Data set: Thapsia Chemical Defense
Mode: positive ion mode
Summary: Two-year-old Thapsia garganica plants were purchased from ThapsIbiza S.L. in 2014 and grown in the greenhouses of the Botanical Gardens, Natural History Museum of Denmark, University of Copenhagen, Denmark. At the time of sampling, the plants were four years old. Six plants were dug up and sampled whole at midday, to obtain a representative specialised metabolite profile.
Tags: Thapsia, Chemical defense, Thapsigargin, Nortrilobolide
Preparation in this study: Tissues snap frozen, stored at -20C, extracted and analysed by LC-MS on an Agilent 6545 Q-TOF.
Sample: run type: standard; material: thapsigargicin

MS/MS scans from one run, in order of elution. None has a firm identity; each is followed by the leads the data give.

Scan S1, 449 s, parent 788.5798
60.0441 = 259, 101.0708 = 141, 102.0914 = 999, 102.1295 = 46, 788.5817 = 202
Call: By mass alone: 101.0708 C4H9N2O+, 60.0441 C2H6NO+.

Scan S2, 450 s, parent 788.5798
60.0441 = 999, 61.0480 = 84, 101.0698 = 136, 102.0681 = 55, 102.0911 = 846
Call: By mass alone: 101.0698 C4H9N2O+, 60.0441 C2H6NO+.

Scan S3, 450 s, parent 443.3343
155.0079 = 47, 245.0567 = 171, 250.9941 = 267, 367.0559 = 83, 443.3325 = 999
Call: Best ion formula, uncertain: C23H48NaO6+. A better scan would help confirm this.

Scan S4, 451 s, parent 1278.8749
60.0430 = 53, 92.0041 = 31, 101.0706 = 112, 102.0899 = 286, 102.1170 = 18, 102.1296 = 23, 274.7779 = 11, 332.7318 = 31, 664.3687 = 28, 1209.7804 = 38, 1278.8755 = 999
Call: By mass alone: 101.0706 C4H9N2O+, 60.0430 C2H6NO+.

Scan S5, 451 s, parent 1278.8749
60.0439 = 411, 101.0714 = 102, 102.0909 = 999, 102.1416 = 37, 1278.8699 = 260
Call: By mass alone: 101.0714 C4H9N2O+, 60.0439 C2H6NO+.

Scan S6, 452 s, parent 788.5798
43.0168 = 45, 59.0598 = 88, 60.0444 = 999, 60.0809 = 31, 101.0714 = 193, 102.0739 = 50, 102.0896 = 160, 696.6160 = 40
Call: By mass alone: 101.0714 C4H9N2O+, 60.0444 C2H6NO+, 59.0598 C2H7N2+.

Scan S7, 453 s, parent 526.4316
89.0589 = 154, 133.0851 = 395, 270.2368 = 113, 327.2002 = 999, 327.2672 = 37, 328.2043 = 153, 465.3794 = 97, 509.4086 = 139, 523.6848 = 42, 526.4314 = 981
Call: Ion C27H60NO8+, likely [M+NH4]+ of C27H56O8; structure open. Class: Organooxygen compounds.
Peak assignments: m/z 526.4314 C27H60NO8+ precursor; m/z 465.3794 C25H53O7+ (C2H7NO lost); m/z 327.2002 C14H31O8+

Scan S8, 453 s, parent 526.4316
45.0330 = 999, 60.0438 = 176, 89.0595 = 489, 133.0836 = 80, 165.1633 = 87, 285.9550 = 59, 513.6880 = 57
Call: Best ion formula, uncertain: C27H60NO8+. A better scan would help confirm this.
Structure candidates for C27H56O8 [M+NH4]+, most likely first: CCCCCCCCCCCCCOCCOCCOCCOCCOCCOCCOCCO (0.11); CCCCCCCCCCCC(C)OCCOCCOCCOCCOCCOCCOCCO (in silico) (0.03); CC(C)CCCCCCCCCCOCCOCCOCCOCCOCCOCCOCCO (0.03); not listed (0.83)
Peak assignments: m/z 165.1633 C12H21+; m/z 45.0330 C2H5O+

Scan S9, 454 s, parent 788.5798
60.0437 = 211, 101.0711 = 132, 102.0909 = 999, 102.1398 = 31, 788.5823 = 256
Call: By mass alone: 101.0711 C4H9N2O+, 60.0437 C2H6NO+.

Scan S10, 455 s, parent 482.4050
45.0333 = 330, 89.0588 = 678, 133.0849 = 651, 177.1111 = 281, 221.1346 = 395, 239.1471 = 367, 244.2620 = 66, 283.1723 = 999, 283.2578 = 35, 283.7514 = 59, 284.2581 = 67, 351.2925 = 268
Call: Ion C25H56NO7+, likely [M+NH4]+ of C25H52O7; structure open. Class: Organooxygen compounds.
Structure candidates for C25H52O7 [M+NH4]+, most likely first: CCCCCCCCCCCCCOCCOCCOCCOCCOCCOCCO (0.12); CCCCCCCCCCCC(C)OCCOCCOCCOCCOCCOCCO (in silico) (0.07); not listed (0.81)
Peak assignments: m/z 283.1723 C12H27O7+; m/z 244.2620 C15H34NO+; m/z 239.1471 C10H23O6+; m/z 45.0333 C2H5O+

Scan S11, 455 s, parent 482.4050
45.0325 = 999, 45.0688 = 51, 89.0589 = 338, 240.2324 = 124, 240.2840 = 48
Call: Best ion formula, uncertain: C25H56NO7+.
Structure candidates for C25H52O7 [M+NH4]+, most likely first: CCCCCCCCCCCCCOCCOCCOCCOCCOCCOCCO (0.48); not listed (0.52)
Peak assignments: m/z 240.2324 C15H30NO+; m/z 45.0688 C3H9+; m/z 45.0325 C2H5O+

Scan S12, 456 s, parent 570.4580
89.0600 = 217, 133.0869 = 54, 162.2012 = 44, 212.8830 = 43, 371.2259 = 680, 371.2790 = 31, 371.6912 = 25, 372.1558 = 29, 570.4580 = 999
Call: Ion C29H64NO9+, likely [M+NH4]+ of C29H60O9; structure open.
Structure candidates for C29H60O9 [M+NH4]+, most likely first: CCCCCCCCCCCCCOCCOCCOCCOCCOCCOCCOCCOCCO (0.23); CCCCCCCCCCCC(C)OCCOCCOCCOCCOCCOCCOCCOCCO (0.13); CC(C)CCCCCCCCCCOCCOCCOCCOCCOCCOCCOCCOCCO (0.05); not listed (0.59)
Peak assignments: m/z 570.4580 C29H64NO9+ precursor; m/z 371.2259 C16H35O9+; m/z 89.0600 C4H9O2+

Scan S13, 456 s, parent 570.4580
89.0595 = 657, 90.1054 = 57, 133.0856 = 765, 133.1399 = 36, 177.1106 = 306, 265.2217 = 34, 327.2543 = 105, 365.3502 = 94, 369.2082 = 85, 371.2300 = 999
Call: Best ion formula, uncertain: C29H64NO9+. A better scan would help confirm this.
Structure candidates for C29H60O9 [M+NH4]+, most likely first: CCCCCCCCCCCCCOCCOCCOCCOCCOCCOCCOCCOCCO (0.19); CCCCCCCCCCCC(C)OCCOCCOCCOCCOCCOCCOCCOCCO (0.11); CC(C)CCCCCCCCCCOCCOCCOCCOCCOCCOCCOCCOCCO (0.04); not listed (0.66)
Peak assignments: m/z 177.1106 C8H17O4+; m/z 133.0856 C6H13O3+; m/z 89.0595 C4H9O2+

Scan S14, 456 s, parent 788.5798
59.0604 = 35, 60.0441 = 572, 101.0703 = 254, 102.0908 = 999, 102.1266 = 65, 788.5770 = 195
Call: By mass alone: 102.1266 C6H16N+, 101.0703 C4H9N2O+, 60.0441 C2H6NO+.

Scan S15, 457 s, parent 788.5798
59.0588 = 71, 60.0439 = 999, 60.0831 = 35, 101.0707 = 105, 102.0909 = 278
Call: By mass alone: 101.0707 C4H9N2O+, 60.0439 C2H6NO+.
